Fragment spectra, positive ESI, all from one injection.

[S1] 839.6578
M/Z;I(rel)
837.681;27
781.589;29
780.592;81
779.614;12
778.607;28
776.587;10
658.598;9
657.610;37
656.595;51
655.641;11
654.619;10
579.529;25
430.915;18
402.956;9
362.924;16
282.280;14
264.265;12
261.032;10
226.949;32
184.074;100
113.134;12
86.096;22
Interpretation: Best ion formula, uncertain: C46H93N2NaO7P+. Observed at 6.5 min.
Peak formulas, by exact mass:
780.592 C43H84NNaO7P+ (C3H9N lost)
778.607 C44H86NNaO6P+ (C2H7NO lost)
655.641 C45H83O2+
282.280 C18H36NO+
264.265 C16H35NNa+
86.096 C5H12N+

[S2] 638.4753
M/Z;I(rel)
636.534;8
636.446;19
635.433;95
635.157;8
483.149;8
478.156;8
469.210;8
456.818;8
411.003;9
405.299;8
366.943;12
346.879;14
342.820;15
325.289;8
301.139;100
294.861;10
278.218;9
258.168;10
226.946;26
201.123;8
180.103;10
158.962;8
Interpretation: Best ion formula, uncertain: C33H69NO8P+. A better scan would help confirm this. Some main peaks are unassigned, so the spectrum may be mixed. Observed at 6.5 min.

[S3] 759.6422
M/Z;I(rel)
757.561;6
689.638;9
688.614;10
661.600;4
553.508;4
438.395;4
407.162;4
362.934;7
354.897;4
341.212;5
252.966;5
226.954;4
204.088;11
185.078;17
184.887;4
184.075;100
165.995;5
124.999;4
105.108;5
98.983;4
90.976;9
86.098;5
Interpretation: A weak lead: SM 38:1;O2, C43H87N2O6P, [M+H]+. A better scan would help confirm this. Observed at 6.5 min.
Peak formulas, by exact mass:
661.600 C38H82N2O4P+ (C5H6O2 lost)
438.395 C27H52NO3+
204.088 C11H12N2O2+•
184.075 C12H10NO+
98.983 H4O4P+

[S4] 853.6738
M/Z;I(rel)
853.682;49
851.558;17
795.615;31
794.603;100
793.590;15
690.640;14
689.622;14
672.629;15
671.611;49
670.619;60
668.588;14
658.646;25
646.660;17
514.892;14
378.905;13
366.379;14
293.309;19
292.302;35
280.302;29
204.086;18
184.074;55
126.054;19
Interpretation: A weak lead: SM 42:1;O3, C47H95N2O7P, [M+Na]+. A better scan would help confirm this. Observed at 6.6 min.
Peak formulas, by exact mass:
853.682 precursor
794.603 C44H86NNaO7P+ (C3H9N lost)
126.054 C6H8NO2+

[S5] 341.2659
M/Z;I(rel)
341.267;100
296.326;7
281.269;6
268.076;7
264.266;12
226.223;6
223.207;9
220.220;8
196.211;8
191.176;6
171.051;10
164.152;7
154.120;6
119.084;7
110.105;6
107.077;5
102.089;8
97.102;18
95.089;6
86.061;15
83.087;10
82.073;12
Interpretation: Fragments with one fitting formula: 97.102 C7H13+, 86.061 C4H8NO+. Observed at 6.7 min.

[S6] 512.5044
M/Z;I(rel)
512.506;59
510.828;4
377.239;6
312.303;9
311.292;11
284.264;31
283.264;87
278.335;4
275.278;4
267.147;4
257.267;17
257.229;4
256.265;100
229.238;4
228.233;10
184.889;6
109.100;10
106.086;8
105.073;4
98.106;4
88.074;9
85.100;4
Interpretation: Ion formula C32H66NO3+; adduct and structure open. A better scan would help confirm this. Observed at 6.7 min.
Peak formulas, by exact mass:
512.506 precursor
283.264 C18H35O2+
256.265 C16H34NO+
228.233 C14H30NO+
106.086 C4H12NO2+
85.100 C6H13+

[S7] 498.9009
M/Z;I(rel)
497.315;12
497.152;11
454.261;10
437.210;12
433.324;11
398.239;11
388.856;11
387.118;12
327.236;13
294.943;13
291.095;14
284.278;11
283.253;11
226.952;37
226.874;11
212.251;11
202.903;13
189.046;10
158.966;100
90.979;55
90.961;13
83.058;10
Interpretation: Likely inorganic or metal-containing ion. A better scan would help confirm this. Observed at 6.8 min.

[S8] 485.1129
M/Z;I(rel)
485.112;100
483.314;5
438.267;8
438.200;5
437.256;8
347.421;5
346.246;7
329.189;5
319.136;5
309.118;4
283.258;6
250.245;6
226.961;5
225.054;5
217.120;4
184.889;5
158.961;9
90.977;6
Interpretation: Best ion formula, uncertain: C23H21F3N2NaO3S+. Another ion of the same compound would help confirm this. Observed at 6.8 min.

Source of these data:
Species: Cutibacterium acnes
Instrument: maXis
Study design: Human-associated bacterial isolates (about 200 strains) were cultured anaerobically in two media containing bile salts, with uninoculated media controls and extraction blanks. The study asks which conjugated bile acids the bacteria produce.
This injection: strain: Propionibacterium acnes HL025PA2; time: 72 h anaerobic incubation; method: polar C18 reverse phase, positive ESI, maXis Q-ToF; medium: fecal culture medium with bile salts; material: bacterial culture; extract: methanol
Project: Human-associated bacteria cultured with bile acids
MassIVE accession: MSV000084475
